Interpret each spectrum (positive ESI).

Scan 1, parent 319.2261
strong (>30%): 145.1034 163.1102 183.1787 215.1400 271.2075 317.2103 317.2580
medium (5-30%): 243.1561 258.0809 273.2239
Ion formula C20H31O3+; adduct and structure open. Retention 282 s.

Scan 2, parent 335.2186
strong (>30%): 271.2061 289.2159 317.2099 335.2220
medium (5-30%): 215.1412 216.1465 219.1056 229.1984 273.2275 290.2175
C20H31O4+; most likely C20H30O4 as [M+H]+. No structure assigned. Confidence 0.73. Retention 283 s.
Assigned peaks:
  215.1412: C15H19O+ (loss of C5H12O3)
  271.2061: C19H27O+ (loss of CH2O2 + H2O)
  289.2159: C19H29O2+ (loss of CH2O2)
  317.2099: C20H29O3+ (loss of H2O)
  335.2220: C20H31O4+ (precursor)

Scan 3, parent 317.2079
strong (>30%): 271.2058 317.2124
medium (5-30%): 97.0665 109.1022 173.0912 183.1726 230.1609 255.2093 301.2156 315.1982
Ion formula C20H29O3+; adduct and structure open. A better scan would help confirm this. Retention 283 s.

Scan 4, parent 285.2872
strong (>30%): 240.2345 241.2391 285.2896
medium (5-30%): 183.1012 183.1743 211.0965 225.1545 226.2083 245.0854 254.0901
Best ion formula, uncertain: C17H37N2O+. A better scan would help confirm this. Retention 283 s.

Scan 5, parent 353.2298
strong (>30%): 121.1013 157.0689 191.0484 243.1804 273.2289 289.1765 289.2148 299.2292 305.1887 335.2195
Best ion formula, uncertain: C20H33O5+. A better scan would help confirm this. Retention 284 s.

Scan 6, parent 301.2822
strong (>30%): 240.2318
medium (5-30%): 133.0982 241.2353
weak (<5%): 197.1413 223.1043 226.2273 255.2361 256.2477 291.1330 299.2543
[M+H]+ of C17H36N2O2; a weak lead is lauramidopropyl dimethylamine oxide, CCCCCCCCCCCC(=O)NCCC[N+](C)(C)[O-] or something close to it. A better scan would help confirm this. Confidence 0.69. Retention 284 s.
Structure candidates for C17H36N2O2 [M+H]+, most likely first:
  lauramidopropyl dimethylamine oxide, CCCCCCCCCCCC(=O)NCCC[N+](C)(C)[O-]: 0.69
  other: 0.31
Assigned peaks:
  133.0982: C5H13N2O2+ (loss of C12H24)
  240.2318: C15H30NO+ (loss of C2H7NO)

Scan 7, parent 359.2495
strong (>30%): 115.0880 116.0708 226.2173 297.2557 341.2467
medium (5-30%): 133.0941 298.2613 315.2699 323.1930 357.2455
Best ion formula, uncertain: C18H35N2O5+. A better scan would help confirm this. Confidence 0.73. Retention 286 s.
Assigned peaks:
  115.0880: C5H11N2O+
  116.0708: C5H10NO2+
  226.2173: C14H28NO+ (loss of C4H7NO4)
  297.2557: C17H33N2O2+ (loss of CH2O3)
  341.2467: C18H33N2O4+ (loss of H2O)

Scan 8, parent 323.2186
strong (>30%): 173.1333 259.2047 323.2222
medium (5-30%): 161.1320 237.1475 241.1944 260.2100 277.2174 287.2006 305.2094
C19H31O4+; most likely C19H30O4 as [M+H]+. No structure assigned. Confidence 0.78. Retention 287 s.
Assigned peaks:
  161.1320: C12H17+ (loss of C7H14O4)
  173.1333: C13H17+ (loss of C6H14O4)
  237.1475: C14H21O3+ (loss of C5H10O)
  241.1944: C18H25+ (loss of CH6O4)
  259.2047: C18H27O+ (loss of CH2O2 + H2O)
  277.2174: C18H29O2+ (loss of CH2O2)
  287.2006: C19H27O2+ (loss of 2 H2O)
  305.2094: C19H29O3+ (loss of H2O)
  323.2222: C19H31O4+ (precursor)

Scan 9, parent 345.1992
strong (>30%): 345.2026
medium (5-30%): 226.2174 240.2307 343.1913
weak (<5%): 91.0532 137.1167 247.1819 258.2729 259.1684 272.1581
Best ion formula, uncertain: C19H30NaO4+. This ion alone may not settle the call. Retention 289 s.

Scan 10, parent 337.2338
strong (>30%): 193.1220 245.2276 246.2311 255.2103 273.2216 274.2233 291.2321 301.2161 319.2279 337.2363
Best ion formula, uncertain: C20H33O4+. Confidence 0.80. Retention 290 s.
Assigned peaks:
  193.1220: C12H17O2+ (loss of C8H16O2)
  245.2276: C18H29+ (loss of C2H4O4)
  255.2103: C19H27+ (loss of CH6O4)
  273.2216: C19H29O+ (loss of CH2O2 + H2O)
  291.2321: C19H31O2+ (loss of CH2O2)
  301.2161: C20H29O2+ (loss of 2 H2O)
  319.2279: C20H31O3+ (loss of H2O)
  337.2363: C20H33O4+ (precursor)

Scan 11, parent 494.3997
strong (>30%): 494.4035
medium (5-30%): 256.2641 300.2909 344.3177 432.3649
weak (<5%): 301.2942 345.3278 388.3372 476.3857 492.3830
C26H56NO7+; most likely C26H55NO7 as [M+H]+. No structure assigned. A better scan would help confirm this. Confidence 0.70. Retention 292 s.
Assigned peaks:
  256.2641: C16H34NO+
  300.2909: C18H38NO2+ (loss of C8H18O5)
  344.3177: C20H42NO3+ (loss of C6H14O4)
  388.3372: C22H46NO4+ (loss of C4H10O3)
  432.3649: C24H50NO5+ (loss of C2H6O2)
  494.4035: C26H56NO7+ (precursor)

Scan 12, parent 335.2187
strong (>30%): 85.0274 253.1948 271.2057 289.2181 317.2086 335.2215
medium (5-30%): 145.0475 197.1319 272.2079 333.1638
Best ion formula, uncertain: C20H31O4+. Confidence 0.81. Retention 294 s.
Assigned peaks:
  85.0274: C4H5O2+
  145.0475: C6H9O4+ (loss of C14H22)
  253.1948: C19H25+ (loss of CH6O4)
  271.2057: C19H27O+ (loss of CH2O2 + H2O)
  289.2181: C19H29O2+ (loss of CH2O2)
  317.2086: C20H29O3+ (loss of H2O)
  335.2215: C20H31O4+ (precursor)

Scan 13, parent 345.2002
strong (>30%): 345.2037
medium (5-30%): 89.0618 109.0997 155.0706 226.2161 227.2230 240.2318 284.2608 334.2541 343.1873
Best ion formula, uncertain: C19H30NaO4+. This ion alone may not settle the call. Retention 295 s.

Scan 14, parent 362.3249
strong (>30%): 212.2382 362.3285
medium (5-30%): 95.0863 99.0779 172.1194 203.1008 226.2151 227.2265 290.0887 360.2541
Best ion formula, uncertain: C20H44NO4+. A better scan would help confirm this. Retention 295 s.

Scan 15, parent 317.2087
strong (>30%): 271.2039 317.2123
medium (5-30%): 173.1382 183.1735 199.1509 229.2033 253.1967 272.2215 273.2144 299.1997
Best ion formula, uncertain: C20H29O3+. Retention 296 s.

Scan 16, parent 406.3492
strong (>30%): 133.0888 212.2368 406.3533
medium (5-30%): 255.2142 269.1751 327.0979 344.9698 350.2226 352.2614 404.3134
Best ion formula, uncertain: C22H48NO5+. A better scan would help confirm this. Some main peaks are unassigned, so the spectrum may be mixed. Retention 298 s.

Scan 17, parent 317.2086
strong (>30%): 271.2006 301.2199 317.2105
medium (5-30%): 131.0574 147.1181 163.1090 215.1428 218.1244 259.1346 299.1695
Ion formula C20H29O3+; adduct and structure open. A better scan would help confirm this. Retention 299 s.

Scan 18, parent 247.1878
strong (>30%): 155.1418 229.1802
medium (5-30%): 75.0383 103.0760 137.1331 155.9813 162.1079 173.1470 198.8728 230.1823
A weak lead: MG 10:0, C13H26O4, [M+H]+. A better scan would help confirm this. Confidence 0.56. Retention 300 s.
Assigned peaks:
  103.0760: C5H11O2+ (loss of C8H16O2)
  137.1331: C10H17+ (loss of C3H10O4)
  155.1418: C10H19O+ (loss of C3H8O3)
  229.1802: C13H25O3+ (loss of H2O)

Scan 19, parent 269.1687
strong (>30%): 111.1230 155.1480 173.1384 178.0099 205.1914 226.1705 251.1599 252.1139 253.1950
Best ion formula, uncertain: C13H26NaO4+. This ion alone may not settle the call. Retention 300 s.

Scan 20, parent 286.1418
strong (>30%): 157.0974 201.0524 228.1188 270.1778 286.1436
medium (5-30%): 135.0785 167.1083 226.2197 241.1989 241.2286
Ion formula C17H20NO3+; adduct and structure open. A better scan would help confirm this. Retention 300 s.

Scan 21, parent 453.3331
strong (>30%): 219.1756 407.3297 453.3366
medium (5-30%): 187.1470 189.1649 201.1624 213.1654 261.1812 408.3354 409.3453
Best ion formula, uncertain: C30H45O3+. Confidence 0.57. Retention 301 s.
Assigned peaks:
  187.1470: C14H19+
  189.1649: C14H21+
  201.1624: C15H21+
  213.1654: C16H21+
  219.1756: C15H23O+
  407.3297: C29H43O+ (loss of CH2O2)
  409.3453: C29H45O+ (loss of CO2)
  453.3366: C30H45O3+ (precursor)

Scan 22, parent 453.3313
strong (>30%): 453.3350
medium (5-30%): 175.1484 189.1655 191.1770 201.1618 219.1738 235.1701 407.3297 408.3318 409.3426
Ion formula C30H45O3+; adduct and structure open. A better scan would help confirm this. Confidence 0.97. Retention 301 s.
Assigned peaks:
  175.1484: C13H19+
  189.1655: C14H21+
  191.1770: C14H23+
  201.1618: C15H21+
  219.1738: C15H23O+
  235.1701: C15H23O2+
  407.3297: C29H43O+ (loss of CH2O2)
  409.3426: C29H45O+ (loss of CO2)
  453.3350: C30H45O3+ (precursor)

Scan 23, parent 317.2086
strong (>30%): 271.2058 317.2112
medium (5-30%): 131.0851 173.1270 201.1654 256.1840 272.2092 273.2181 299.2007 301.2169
Best ion formula, uncertain: C20H29O3+. Confidence 0.61. Retention 302 s.
Assigned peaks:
  131.0851: C10H11+ (loss of C10H18O3)
  201.1654: C15H21+ (loss of C5H8O3)
  271.2058: C19H27O+ (loss of CH2O2)
  273.2181: C19H29O+ (loss of CO2)
  299.2007: C20H27O2+ (loss of H2O)
  317.2112: C20H29O3+ (precursor)

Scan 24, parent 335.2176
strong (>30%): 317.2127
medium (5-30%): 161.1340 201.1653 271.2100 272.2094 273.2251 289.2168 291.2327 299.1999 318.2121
C20H31O4+; most likely C20H30O4 as [M+H]+. No structure assigned. A better scan would help confirm this. Confidence 0.77. Retention 303 s.
Structure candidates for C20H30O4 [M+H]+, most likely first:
  CC(C)C1(O)C=C2C(=O)CC3C(C)(C(=O)O)CCCC3(C)C2CC1: 0.07
  9,13-Epidioxy-8(14)-abieten-18-oic acid, CC(C)C12C=C3CCC4C(C)(C(=O)O)CCCC4(C)C3(CC1)OO2: 0.05
  other: 0.88
Assigned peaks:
  161.1340: C12H17+ (loss of C8H14O4)
  201.1653: C15H21+ (loss of C5H10O4)
  289.2168: C19H29O2+ (loss of CH2O2)
  291.2327: C19H31O2+ (loss of CO2)
  299.1999: C20H27O2+ (loss of 2 H2O)
  317.2127: C20H29O3+ (loss of H2O)

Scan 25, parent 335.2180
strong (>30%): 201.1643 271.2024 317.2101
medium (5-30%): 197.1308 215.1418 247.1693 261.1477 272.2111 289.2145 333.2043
Best ion formula, uncertain: C20H31O4+. Confidence 0.61. Retention 304 s.
Assigned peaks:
  201.1643: C15H21+ (loss of C5H10O4)
  215.1418: C15H19O+ (loss of C5H12O3)
  247.1693: C16H23O2+ (loss of C4H8O2)
  261.1477: C16H21O3+ (loss of C4H10O)
  271.2024: C19H27O+ (loss of CH2O2 + H2O)
  289.2145: C19H29O2+ (loss of CH2O2)
  317.2101: C20H29O3+ (loss of H2O)

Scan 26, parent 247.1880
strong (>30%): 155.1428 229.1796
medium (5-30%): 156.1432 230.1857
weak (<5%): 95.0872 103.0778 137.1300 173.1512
A weak lead: MG 10:0, C13H26O4, [M+H]+. Confidence 0.70. Retention 304 s.
Assigned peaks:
  155.1428: C10H19O+ (loss of C3H8O3)
  229.1796: C13H25O3+ (loss of H2O)

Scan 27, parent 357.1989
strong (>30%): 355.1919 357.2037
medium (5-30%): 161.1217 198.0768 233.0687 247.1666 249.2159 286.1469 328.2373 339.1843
Best ion formula, uncertain: C20H30NaO4+. A better scan would help confirm this. Retention 306 s.

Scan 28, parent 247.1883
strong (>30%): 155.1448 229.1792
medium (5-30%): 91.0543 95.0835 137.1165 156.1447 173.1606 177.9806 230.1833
Probably MG 10:0, C13H26O4, as [M+H]+. A better scan would help confirm this. Confidence 0.87. Retention 307 s.
Assigned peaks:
  91.0543: C7H7+ (loss of C6H20O4)
  95.0835: C7H11+ (loss of C6H16O4)
  229.1792: C13H25O3+ (loss of H2O)

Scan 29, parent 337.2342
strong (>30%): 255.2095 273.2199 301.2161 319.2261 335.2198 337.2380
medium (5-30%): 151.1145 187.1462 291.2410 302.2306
Best ion formula, uncertain: C20H33O4+. Confidence 0.68. Retention 308 s.
Assigned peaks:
  187.1462: C14H19+ (loss of C6H14O4)
  255.2095: C19H27+ (loss of CH6O4)
  273.2199: C19H29O+ (loss of CH2O2 + H2O)
  301.2161: C20H29O2+ (loss of 2 H2O)
  319.2261: C20H31O3+ (loss of H2O)
  337.2380: C20H33O4+ (precursor)

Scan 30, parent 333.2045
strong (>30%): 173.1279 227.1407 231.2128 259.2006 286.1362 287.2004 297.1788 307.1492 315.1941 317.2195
C20H29O4+; most likely C20H28O4 as [M+H]+. No structure assigned. Retention 308 s.

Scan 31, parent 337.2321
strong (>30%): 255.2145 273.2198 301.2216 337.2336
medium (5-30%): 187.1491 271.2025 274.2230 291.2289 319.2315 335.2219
Best ion formula, uncertain: C20H31O4+. What was isolated is the M+2 isotope of that ion. Retention 308 s.

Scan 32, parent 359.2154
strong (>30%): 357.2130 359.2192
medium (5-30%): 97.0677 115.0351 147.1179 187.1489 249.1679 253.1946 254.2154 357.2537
Best ion formula, uncertain: C20H32NaO4+. A better scan would help confirm this. Retention 309 s.

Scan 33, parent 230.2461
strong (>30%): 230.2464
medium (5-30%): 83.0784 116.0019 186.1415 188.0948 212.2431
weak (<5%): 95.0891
Best ion formula, uncertain: C14H32NO+. A better scan would help confirm this. Retention 309 s.

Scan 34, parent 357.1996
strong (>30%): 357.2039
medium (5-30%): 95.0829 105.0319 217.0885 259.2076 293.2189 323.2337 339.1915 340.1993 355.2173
Best ion formula, uncertain: C20H30NaO4+. A better scan would help confirm this. Retention 311 s.

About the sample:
Organism or sample type: Homo sapiens
Mass spectrometer: maXis
Preparation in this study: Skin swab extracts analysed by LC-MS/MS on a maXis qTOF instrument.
Material: skin swab extract
Project: skin swabs
Accession: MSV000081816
